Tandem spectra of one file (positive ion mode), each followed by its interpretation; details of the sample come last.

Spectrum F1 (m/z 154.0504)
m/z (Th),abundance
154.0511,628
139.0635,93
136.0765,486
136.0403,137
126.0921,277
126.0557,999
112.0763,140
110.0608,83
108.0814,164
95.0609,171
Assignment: Ion C7H8NO3+, likely [M+H]+ of C7H7NO3; structure open. Collision energy 40.

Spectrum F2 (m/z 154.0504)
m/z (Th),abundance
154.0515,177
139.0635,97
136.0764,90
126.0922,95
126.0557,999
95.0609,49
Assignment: Ion C7H8NO3+, likely [M+H]+ of C7H7NO3; structure open. (p = 0.72). Collision energy 40.
Peak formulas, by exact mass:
126.0557 C6H8NO2+ (CO lost)
154.0515 precursor

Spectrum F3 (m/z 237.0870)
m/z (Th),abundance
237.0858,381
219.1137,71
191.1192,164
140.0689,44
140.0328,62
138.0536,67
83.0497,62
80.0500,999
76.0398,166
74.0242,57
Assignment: Best ion formula, uncertain: C11H13N2O4+. This scan alone may not settle the call. (p = 0.83). Collision energy 30.
Peak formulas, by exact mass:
74.0242 C2H4NO2+
76.0398 C2H6NO2+
80.0500 C5H6N+
83.0497 C5H7O+
237.0858 precursor

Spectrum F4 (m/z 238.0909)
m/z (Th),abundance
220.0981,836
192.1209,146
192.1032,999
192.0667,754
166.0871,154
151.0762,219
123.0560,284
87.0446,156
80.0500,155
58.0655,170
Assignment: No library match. Formula: undetermined. By mass alone: 166.0871 C9H12NO2+, 151.0762 C9H11O2+, 87.0446 C4H7O2+, 80.0500 C5H6N+, 58.0655 C3H8N+. Collision energy 30.

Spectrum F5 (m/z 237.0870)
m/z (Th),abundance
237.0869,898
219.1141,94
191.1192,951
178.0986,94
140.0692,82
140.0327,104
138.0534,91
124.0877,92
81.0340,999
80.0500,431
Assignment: Best ion formula, uncertain: C11H13N2O4+. This scan alone may not settle the call. (p = 0.85). Collision energy 30.
Peak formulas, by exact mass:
80.0500 C5H6N+
81.0340 C5H5O+
237.0869 precursor

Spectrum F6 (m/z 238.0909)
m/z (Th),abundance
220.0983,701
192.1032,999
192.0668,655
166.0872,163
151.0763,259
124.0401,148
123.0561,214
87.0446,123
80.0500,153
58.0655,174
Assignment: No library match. Formula: undetermined. By mass alone: 166.0872 C9H12NO2+, 151.0763 C9H11O2+, 124.0401 C6H6NO2+, 87.0446 C4H7O2+, 80.0500 C5H6N+, 58.0655 C3H8N+. Collision energy 30.

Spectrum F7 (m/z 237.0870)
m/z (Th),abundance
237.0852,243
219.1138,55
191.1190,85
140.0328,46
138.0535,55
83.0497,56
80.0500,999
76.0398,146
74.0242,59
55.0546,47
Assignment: Best ion formula, uncertain: C11H13N2O4+. This scan alone may not settle the call. (p = 0.79). Collision energy 30.
Peak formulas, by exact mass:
55.0546 C4H7+
74.0242 C2H4NO2+
76.0398 C2H6NO2+
80.0500 C5H6N+
83.0497 C5H7O+

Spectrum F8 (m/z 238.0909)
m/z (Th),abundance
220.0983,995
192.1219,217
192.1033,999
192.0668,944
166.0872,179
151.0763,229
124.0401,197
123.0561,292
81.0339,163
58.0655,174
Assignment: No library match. Formula: undetermined. By mass alone: 166.0872 C9H12NO2+, 151.0763 C9H11O2+, 124.0401 C6H6NO2+, 81.0339 C5H5O+, 58.0655 C3H8N+. Collision energy 30.

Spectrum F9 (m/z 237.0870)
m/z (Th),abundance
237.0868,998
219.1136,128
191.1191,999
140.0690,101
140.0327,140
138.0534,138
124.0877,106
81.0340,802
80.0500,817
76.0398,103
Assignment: Ion C11H13N2O4+, likely [M+H]+ of C11H12N2O4; structure open. This scan alone may not settle the call. (p = 0.70). Collision energy 30.
Peak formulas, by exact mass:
76.0398 C2H6NO2+
80.0500 C5H6N+
81.0340 C5H5O+
237.0868 precursor

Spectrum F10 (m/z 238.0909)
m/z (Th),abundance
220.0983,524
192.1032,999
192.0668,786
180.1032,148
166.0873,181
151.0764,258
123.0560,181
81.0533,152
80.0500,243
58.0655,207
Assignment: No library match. Formula: undetermined. By mass alone: 166.0873 C9H12NO2+, 151.0764 C9H11O2+, 80.0500 C5H6N+, 58.0655 C3H8N+. Collision energy 30.

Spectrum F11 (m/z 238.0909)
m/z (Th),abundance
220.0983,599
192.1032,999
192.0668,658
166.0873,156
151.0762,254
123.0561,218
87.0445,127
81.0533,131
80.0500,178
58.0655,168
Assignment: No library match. Formula: undetermined. By mass alone: 166.0873 C9H12NO2+, 151.0762 C9H11O2+, 87.0445 C4H7O2+, 80.0500 C5H6N+, 58.0655 C3H8N+. Collision energy 30.

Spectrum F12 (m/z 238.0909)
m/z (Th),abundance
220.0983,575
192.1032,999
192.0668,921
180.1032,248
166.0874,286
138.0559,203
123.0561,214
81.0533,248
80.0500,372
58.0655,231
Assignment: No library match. Formula: undetermined. By mass alone: 166.0874 C9H12NO2+, 138.0559 C7H8NO2+, 80.0500 C5H6N+, 58.0655 C3H8N+. Collision energy 30.

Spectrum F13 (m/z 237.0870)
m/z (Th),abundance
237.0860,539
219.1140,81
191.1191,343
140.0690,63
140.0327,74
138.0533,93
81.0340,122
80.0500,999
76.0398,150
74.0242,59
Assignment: Best ion formula, uncertain: C11H13N2O4+. This scan alone may not settle the call. (p = 0.84). Collision energy 30.
Peak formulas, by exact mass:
74.0242 C2H4NO2+
76.0398 C2H6NO2+
80.0500 C5H6N+
81.0340 C5H5O+
237.0860 precursor

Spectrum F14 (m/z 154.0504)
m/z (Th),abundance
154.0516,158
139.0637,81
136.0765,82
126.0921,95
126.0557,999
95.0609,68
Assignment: Ion C7H8NO3+, likely [M+H]+ of C7H7NO3; structure open. (p = 0.72). Collision energy 40.
Peak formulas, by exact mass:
126.0557 C6H8NO2+ (CO lost)
154.0516 precursor

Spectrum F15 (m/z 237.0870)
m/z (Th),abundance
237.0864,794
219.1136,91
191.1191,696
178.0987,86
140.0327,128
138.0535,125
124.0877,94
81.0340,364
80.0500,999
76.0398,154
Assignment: Best ion formula, uncertain: C11H13N2O4+. This scan alone may not settle the call. (p = 0.83). Collision energy 30.
Peak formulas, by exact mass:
76.0398 C2H6NO2+
80.0500 C5H6N+
81.0340 C5H5O+
237.0864 precursor

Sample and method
Acquired on: Thermo Orbitrap Exploris 480
Clinical group: healthy control
Extract: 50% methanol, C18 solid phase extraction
Material: feces
This injection: sample source: Fecal sample; condition: Control; chromatography: Reversed phase; CORTECS UPLC T3 (50 x 2.1mm, 1.6um)
Dataset: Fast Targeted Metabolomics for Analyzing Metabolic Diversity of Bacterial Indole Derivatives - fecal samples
